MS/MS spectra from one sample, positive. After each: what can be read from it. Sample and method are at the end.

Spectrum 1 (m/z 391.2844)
W, up to 10% | 107.0844 [C8H11+]; 133.1006 [C10H13+]; 147.1166 [C11H15+]; 161.1317 [C12H17+]; 201.1630 [C15H21+]; 259.1697 [C17H23O2+]; 338.2604; 389.2674
M, 10 to 50% | 215.1791 [C16H23+]; 309.2594; 328.2706; 337.2530 [C24H33O+ loss of 3 H2O]; 356.2670; 374.2779; 391.2836 [C24H39O4+ precursor]
S, over 50% | 327.2682 [C23H35O+ loss of CH2O2 + H2O]; 355.2628 [C24H35O2+ loss of 2 H2O]; 373.2736 [C24H37O3+ loss of H2O]
ID: Tentatively 12-Ketolithocholic acid, CC(CCC(=O)O)C1CCC2C3CCC4CC(O)CCC4(C)C3CC(=O)C12C (C24H38O4, [M+H]+). Class: Steroids and steroid derivatives. Observed at 226 s.
Chance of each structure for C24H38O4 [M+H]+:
12-Ketolithocholic acid, CC(CCC(=O)O)C1CCC2C3CCC4CC(O)CCC4(C)C3CC(=O)C12C (0.58)
CC(CCC(=O)O)C1CCC2C3CCC4CCCCC4(C)C3C(=O)C(O)C12C (0.07)
3beta-Hydroxy-11-oxo-5beta-cholan-24-oic Acid, CC(CCC(=O)O)C1CCC2C3CCC4CC(O)CCC4(C)C3C(=O)CC12C (0.04)
3a,7k-chenodeoxy-cholic-acid, CC(CCC(=O)O)C1CCC2C3C(=O)CC4CC(O)CCC4(C)C3CCC12C (0.04)
7beta-Hydroxy-12-oxo-5beta-cholan-24-oic Acid, CC(CCC(=O)O)C1CCC2C3C(O)CC4CCCCC4(C)C3CC(=O)C12C (0.04)
not listed (0.23)

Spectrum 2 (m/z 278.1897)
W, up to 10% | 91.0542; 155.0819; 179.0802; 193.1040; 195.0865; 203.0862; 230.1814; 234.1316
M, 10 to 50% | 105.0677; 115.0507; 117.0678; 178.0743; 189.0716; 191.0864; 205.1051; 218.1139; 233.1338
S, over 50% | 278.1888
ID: The ion is C20H24N+. This scan alone may not settle the call. Observed at 192 s.

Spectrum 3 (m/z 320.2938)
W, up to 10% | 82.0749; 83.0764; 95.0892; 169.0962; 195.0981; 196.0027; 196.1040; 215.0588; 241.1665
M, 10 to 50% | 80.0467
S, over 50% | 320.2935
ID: Ion formula probably C21H38NO+. This scan alone may not settle the call. Observed at 218 s.

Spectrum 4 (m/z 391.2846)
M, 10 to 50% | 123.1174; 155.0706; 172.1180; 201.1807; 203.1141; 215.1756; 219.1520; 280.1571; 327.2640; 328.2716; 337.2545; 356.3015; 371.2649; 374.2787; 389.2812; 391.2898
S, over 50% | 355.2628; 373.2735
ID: The ion is C24H39O4+. Much of the strong signal is not assigned to this ion. Observed at 227 s.

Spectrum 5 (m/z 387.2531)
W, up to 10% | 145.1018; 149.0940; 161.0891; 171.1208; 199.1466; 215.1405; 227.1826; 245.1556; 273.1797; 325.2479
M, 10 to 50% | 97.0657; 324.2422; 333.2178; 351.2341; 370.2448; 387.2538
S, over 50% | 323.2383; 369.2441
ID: The ion is C24H35O4+. This scan alone may not settle the call. Observed at 218 s.

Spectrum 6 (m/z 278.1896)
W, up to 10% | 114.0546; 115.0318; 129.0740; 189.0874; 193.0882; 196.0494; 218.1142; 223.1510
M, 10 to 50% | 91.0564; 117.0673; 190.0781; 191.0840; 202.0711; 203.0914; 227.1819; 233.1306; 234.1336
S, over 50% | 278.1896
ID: The ion is C20H24N+. Observed at 194 s.

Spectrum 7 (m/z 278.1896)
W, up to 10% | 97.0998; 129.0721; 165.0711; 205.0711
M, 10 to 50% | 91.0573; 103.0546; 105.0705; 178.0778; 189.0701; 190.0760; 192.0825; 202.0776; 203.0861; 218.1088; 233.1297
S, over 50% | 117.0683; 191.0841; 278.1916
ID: Candidate ion formulas, none certain: C20H24N+, score 0.80. Top candidate: [M+H]+ of C20H23N. Assuming C20H24N+: fragments: 191.0841 C15H11+, 117.0683 C9H9+, 103.0546 C8H7+, 97.0998 C7H13+. Observed at 192 s.

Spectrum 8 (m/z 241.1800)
W, up to 10% | 81.0702 [C6H9+]; 95.0861 [C7H11+]; 107.0788; 109.1020; 121.1039; 123.0822; 125.0592 [C7H9O2+]; 135.1146; 142.1296; 149.0970; 161.1309 [C12H17+ loss of C2H8O3]; 177.1640 [C13H21+ loss of CH2O2 + H2O]; 180.1254; 180.9977; 187.1503
M, 10 to 50% | 141.1268 [C9H17O+]; 181.1554
S, over 50% | 241.1780 [C14H25O3+ precursor]
ID: Ion formula probably C14H25O3+. This scan alone may not settle the call. Observed at 225 s.

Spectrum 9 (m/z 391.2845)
M, 10 to 50% | 119.0853 [C9H11+]; 121.1007 [C9H13+]; 133.0995; 145.1013 [C11H13+]; 147.1166 [C11H15+]; 157.1003 [C12H13+]; 159.1169 [C12H15+]; 161.1313 [C12H17+]; 201.1643; 215.1792 [C16H23+]; 227.1768; 309.2545 [C23H33+ loss of CH6O4]; 327.2670 [C23H35O+ loss of CH2O2 + H2O]; 328.2691; 337.2544; 356.2650
S, over 50% | 355.2652; 373.2712 [C24H37O3+ loss of H2O]
ID: The ion is C24H39O4+. Class: Steroids and steroid derivatives. Observed at 224 s.

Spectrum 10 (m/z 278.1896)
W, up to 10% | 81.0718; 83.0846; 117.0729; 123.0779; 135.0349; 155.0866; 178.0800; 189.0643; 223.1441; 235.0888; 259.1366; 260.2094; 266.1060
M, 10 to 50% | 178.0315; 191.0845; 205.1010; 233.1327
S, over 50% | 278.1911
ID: The ion is C20H24N+. Observed at 198 s.

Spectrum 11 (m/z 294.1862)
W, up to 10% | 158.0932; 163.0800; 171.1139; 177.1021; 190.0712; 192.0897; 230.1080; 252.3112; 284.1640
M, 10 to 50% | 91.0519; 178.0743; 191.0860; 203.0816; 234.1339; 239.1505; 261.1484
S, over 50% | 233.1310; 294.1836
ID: No annotation. Observed at 192 s.

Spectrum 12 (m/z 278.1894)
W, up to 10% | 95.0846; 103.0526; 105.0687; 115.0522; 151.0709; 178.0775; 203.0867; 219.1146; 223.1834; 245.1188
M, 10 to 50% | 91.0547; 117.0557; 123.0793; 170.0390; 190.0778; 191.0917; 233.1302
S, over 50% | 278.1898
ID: The ion is C20H24N+. Observed at 198 s.

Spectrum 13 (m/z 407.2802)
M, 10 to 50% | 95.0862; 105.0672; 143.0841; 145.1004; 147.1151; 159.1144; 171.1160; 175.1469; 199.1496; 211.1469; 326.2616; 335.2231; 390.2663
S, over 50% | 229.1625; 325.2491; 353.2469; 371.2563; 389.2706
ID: Likely formula C24H38O5 ([M+H]+, ion C24H39O5+). Observed at 195 s.

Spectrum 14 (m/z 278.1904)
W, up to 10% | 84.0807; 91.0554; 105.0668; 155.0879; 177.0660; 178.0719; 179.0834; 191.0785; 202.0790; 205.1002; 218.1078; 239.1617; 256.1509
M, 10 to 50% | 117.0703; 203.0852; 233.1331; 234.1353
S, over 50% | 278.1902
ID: The ion is C20H24N+. Observed at 193 s.

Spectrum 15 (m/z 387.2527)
W, up to 10% | 107.0868; 185.1317 [C14H17+]; 197.1291; 199.1445; 227.1404; 229.1569 [C16H21O+]; 333.2274; 341.2464 [C23H33O2+ loss of CH2O2]; 352.2352; 371.2520
M, 10 to 50% | 97.0634 [C6H9O+]; 109.0637 [C7H9O+]; 323.2358 [C23H31O+ loss of CH2O2 + H2O]; 324.2399; 351.2316 [C24H31O2+ loss of 2 H2O]; 370.2460; 387.2527 [C24H35O4+ precursor]
S, over 50% | 369.2431 [C24H33O3+ loss of H2O]
ID: Tentatively 3,12-Dioxochol-4-en-24-oic Acid, CC(CCC(=O)O)C1CCC2C3CCC4=CC(=O)CCC4(C)C3CC(=O)C12C or a related isomer (C24H34O4, [M+H]+). Class: Steroids and steroid derivatives. Observed at 217 s.
Chance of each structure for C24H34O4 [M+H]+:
3,12-Dioxochol-4-en-24-oic Acid, CC(CCC(=O)O)C1CCC2C3CCC4=CC(=O)CCC4(C)C3CC(=O)C12C (0.40)
CC12CCC(=O)C=C1CCC1C2CCC2(C)C1C1CCC1C2(O)CCC(=O)O (0.03)
not listed (0.57)

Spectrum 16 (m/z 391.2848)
W, up to 10% | 145.1009 [C11H13+]; 147.1162 [C11H15+]; 159.1166 [C12H15+]; 161.1328 [C12H17+]; 199.1477 [C15H19+]; 201.1613; 310.2617; 319.2426 [C24H31+ loss of H8O4]; 391.2834 [C24H39O4+ precursor]
M, 10 to 50% | 215.1788 [C16H23+]; 309.2595; 328.2723; 337.2533 [C24H33O+ loss of 3 H2O]; 356.2665; 374.2767
S, over 50% | 327.2684 [C23H35O+ loss of CH2O2 + H2O]; 355.2631 [C24H35O2+ loss of 2 H2O]; 373.2741 [C24H37O3+ loss of H2O]
ID: Tentatively 12-Ketolithocholic acid, CC(CCC(=O)O)C1CCC2C3CCC4CC(O)CCC4(C)C3CC(=O)C12C (C24H38O4, [M+H]+). Class: Steroids and steroid derivatives. Observed at 225 s.
Chance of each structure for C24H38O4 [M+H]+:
12-Ketolithocholic acid, CC(CCC(=O)O)C1CCC2C3CCC4CC(O)CCC4(C)C3CC(=O)C12C (0.59)
CC(CCC(=O)O)C1CCC2C3CCC4CCCCC4(C)C3C(=O)C(O)C12C (0.07)
3beta-Hydroxy-11-oxo-5beta-cholan-24-oic Acid, CC(CCC(=O)O)C1CCC2C3CCC4CC(O)CCC4(C)C3C(=O)CC12C (0.04)
3a,7k-chenodeoxy-cholic-acid, CC(CCC(=O)O)C1CCC2C3C(=O)CC4CC(O)CCC4(C)C3CCC12C (0.04)
7beta-Hydroxy-12-oxo-5beta-cholan-24-oic Acid, CC(CCC(=O)O)C1CCC2C3C(O)CC4CCCCC4(C)C3CC(=O)C12C (0.04)
not listed (0.22)

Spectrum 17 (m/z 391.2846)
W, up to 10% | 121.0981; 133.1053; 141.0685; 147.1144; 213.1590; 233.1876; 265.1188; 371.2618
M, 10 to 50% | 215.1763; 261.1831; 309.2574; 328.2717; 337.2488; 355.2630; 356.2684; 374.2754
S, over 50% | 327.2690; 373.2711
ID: The ion is C24H39O4+. This scan alone may not settle the call. Observed at 220 s.

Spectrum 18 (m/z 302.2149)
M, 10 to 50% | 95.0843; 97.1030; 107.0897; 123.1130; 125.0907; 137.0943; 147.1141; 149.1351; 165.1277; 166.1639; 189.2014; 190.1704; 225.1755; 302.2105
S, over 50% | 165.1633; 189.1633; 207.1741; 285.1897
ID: Low-mass fragments fit 165.1633 C12H21+. Candidate ion formulas, none certain: C16H32NO2S+, score 0.36. Observed at 222 s.

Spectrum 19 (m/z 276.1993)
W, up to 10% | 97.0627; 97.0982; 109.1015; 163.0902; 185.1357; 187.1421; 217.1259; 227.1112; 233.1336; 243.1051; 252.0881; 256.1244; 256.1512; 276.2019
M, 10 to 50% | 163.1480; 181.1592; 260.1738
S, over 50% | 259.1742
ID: Unknown. Observed at 204 s.

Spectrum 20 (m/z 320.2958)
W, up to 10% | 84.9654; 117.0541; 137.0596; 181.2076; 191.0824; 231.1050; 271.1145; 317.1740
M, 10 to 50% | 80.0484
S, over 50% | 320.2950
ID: Ion formula probably C21H38NO+. This scan alone may not settle the call. Observed at 218 s.

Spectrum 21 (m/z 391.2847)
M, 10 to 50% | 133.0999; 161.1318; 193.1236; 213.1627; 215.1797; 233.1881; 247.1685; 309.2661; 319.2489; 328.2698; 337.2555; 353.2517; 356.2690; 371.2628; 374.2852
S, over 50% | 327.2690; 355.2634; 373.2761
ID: The ion is C24H39O4+. This scan alone may not settle the call. Observed at 220 s.

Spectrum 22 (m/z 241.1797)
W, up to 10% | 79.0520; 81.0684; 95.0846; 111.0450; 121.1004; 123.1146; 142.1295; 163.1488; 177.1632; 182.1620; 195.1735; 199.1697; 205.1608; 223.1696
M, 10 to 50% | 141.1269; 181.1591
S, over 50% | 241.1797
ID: Ion formula probably C14H25O3+. This scan alone may not settle the call. Observed at 223 s.

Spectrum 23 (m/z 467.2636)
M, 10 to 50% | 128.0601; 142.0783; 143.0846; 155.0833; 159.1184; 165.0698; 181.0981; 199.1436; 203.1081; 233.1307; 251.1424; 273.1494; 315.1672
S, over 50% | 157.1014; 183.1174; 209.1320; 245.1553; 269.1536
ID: Ion formula probably C25H39O8+. This scan alone may not settle the call. Observed at 195 s.

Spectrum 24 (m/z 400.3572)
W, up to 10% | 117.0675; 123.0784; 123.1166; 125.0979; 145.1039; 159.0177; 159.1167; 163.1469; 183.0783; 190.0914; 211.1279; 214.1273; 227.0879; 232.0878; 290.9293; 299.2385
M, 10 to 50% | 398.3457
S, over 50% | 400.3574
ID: Ion formula probably C27H46NO+. This scan alone may not settle the call. Observed at 204 s.

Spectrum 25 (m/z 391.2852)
W, up to 10% | 143.0807; 227.1795 [C17H23+]; 245.1521 [C16H21O2+]; 307.2393 [C23H31+ loss of CH8O4]; 319.2417 [C24H31+ loss of H8O4]; 356.2675; 371.2605; 375.2826
M, 10 to 50% | 159.1167 [C12H15+]; 161.1367; 309.2611; 327.2684 [C23H35O+ loss of CH2O2 + H2O]; 328.2740; 337.2551; 374.2749; 391.2880
S, over 50% | 355.2630 [C24H35O2+ loss of 2 H2O]; 373.2742 [C24H37O3+ loss of H2O]
ID: Tentatively 12-Ketolithocholic acid, CC(CCC(=O)O)C1CCC2C3CCC4CC(O)CCC4(C)C3CC(=O)C12C or a related isomer (C24H38O4, [M+H]+). Class: Steroids and steroid derivatives. Observed at 227 s.
Chance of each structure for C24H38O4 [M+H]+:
12-Ketolithocholic acid, CC(CCC(=O)O)C1CCC2C3CCC4CC(O)CCC4(C)C3CC(=O)C12C (0.16)
3beta-Hydroxy-11-oxo-5beta-cholan-24-oic Acid, CC(CCC(=O)O)C1CCC2C3CCC4CC(O)CCC4(C)C3C(=O)CC12C (0.05)
3a,7k-chenodeoxy-cholic-acid, CC(CCC(=O)O)C1CCC2C3C(=O)CC4CC(O)CCC4(C)C3CCC12C (0.04)
not listed (0.75)

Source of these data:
Sample origin: Homo sapiens
Acquired on: maXis
Study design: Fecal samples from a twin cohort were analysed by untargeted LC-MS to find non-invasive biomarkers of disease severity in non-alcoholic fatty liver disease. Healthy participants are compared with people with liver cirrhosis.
Material: feces
Method: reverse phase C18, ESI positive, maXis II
Clinical group: liver cirrhosis
Extract: methanol-water (1:1)
Title: twin study
